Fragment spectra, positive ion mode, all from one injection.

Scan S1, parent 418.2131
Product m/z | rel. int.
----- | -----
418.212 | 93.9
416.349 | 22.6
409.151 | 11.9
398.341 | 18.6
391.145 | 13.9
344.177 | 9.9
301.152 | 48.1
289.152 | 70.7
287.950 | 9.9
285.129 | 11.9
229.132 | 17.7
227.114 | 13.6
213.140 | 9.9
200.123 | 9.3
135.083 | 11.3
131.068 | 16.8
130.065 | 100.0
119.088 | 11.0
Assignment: Best ion formula, uncertain: C25H28N3O3+. This scan alone may not settle the call. It comes off at 292 s.

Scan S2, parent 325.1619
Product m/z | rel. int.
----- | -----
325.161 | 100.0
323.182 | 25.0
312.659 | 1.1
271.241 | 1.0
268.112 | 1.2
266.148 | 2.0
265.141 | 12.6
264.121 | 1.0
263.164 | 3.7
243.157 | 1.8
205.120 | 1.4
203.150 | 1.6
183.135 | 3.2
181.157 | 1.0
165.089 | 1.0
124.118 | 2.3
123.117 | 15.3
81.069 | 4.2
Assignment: Likely formula C15H26O6 ([M+Na]+, ion C15H26NaO6+). (p = 0.96). It comes off at 298 s.
Structure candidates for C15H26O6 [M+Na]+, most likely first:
2,2-bis(acetyloxymethyl)heptyl acetate, CCCCCC(COC(C)=O)(COC(C)=O)COC(C)=O 0.08
(3,6-diacetyloxy-2,4-dimethylheptyl) acetate, CC(=O)OCC(C)C(OC(C)=O)C(C)CC(C)OC(C)=O 0.08
none of these 0.84
Peaks:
325.161 C15H26NaO6+ precursor
265.141 C13H22NaO4+
243.157 C11H24NaO4+
205.120 C11H18NaO2+
183.135 C9H20NaO2+
123.117 C9H15+
81.069 C6H9+

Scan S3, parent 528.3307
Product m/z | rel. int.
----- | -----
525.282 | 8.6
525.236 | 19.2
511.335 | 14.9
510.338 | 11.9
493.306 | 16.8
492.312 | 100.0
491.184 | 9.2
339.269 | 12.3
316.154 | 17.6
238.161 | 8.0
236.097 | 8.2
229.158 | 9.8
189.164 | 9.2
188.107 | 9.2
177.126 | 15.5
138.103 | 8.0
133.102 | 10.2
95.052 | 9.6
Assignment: Best ion formula, uncertain: C31H46NO6+. Class: Steroids and steroid derivatives. (p = 0.58). It comes off at 298 s.
Structure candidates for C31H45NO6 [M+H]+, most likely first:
CC(CCC(=O)Nc1ccc(O)c(C(=O)O)c1)C1CCC2C3C(O)CC4CC(O)CCC4(C)C3CCC12C 0.14
CC(CCC(=O)OCc1ccc([N+](=O)[O-])cc1)C1CCC2C3C(O)CC4CC(O)CCC4(C)C3CCC12C 0.09
none of these 0.77
Peaks:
492.312 C31H42NO4+
339.269 C24H35O+
316.154 C18H22NO4+
229.158 C16H21O+
189.164 C14H21+
188.107 C12H14NO+
177.126 C12H17O+

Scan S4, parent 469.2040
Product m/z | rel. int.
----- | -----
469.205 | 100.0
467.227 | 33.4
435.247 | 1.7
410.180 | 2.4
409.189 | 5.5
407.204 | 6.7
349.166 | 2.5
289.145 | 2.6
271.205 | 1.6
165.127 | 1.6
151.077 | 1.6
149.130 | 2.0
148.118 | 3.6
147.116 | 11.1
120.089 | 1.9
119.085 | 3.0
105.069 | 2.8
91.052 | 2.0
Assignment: Best ion formula, uncertain: C21H34NaO10+. This scan alone may not settle the call. It comes off at 291 s.

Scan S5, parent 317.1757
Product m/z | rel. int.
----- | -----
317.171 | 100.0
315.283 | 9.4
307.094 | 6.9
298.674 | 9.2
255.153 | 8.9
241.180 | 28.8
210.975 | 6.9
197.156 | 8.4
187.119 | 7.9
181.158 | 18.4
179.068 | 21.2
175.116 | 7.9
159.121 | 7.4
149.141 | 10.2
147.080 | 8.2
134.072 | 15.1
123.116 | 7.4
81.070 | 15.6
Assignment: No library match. No formula scored well. Small ions: 81.070 C6H9+. It comes off at 296 s.

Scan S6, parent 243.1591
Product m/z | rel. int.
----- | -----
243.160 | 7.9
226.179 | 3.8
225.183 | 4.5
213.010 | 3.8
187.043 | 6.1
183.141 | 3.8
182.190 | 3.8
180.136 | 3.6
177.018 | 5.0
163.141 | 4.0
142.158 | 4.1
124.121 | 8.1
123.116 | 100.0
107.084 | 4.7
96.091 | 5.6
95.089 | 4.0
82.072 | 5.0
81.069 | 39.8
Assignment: Likely formula C13H22O4 ([M+H]+, ion C13H23O4+). This scan alone may not settle the call. (p = 0.88). It comes off at 298 s.
Peaks:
243.160 C13H23O4+ precursor
123.116 C9H15+
81.069 C6H9+

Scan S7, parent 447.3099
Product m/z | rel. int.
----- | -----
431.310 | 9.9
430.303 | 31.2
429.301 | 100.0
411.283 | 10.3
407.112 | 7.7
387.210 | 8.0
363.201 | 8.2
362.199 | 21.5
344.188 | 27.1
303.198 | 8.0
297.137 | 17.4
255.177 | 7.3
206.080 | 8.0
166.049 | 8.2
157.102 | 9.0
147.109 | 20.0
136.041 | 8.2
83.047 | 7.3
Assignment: Likely formula C27H42O5 ([M+H]+, ion C27H43O5+). Some main peaks are unassigned, so the spectrum may be mixed. It comes off at 294 s.

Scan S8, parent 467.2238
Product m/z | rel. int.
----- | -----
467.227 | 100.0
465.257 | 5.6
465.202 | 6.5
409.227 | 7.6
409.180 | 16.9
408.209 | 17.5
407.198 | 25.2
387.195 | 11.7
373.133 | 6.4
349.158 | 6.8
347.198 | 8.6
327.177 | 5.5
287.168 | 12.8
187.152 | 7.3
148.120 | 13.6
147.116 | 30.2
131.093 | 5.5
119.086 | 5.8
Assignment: Best ion formula, uncertain: C22H36NaO9+. This scan alone may not settle the call. It comes off at 292 s.

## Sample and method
Source: Homo sapiens
Acquired on: maXis
Study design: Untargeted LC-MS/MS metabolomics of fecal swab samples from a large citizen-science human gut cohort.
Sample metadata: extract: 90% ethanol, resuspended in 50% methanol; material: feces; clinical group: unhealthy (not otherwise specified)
Project: AmericanGut3K dataset
Repository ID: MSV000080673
